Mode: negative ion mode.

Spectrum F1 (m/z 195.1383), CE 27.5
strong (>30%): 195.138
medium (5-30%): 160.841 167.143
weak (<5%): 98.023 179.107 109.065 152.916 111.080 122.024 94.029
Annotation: Neutral losses: CO to 167.143.

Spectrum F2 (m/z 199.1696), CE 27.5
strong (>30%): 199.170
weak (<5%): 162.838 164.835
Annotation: Likely formula C12H24O2 ([M-H]-, ion C12H23O2-).

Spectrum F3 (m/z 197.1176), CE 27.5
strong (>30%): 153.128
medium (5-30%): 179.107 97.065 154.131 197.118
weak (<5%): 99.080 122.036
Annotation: Neutral losses: H2O to 179.107, CO2 to 153.128.

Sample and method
Species named by the depositors: Hemerocallis fulva
MS platform: Q Exactive
Data set: Reference metabolome of Hemerocallis fulva, several tissues, redundant spectra removed
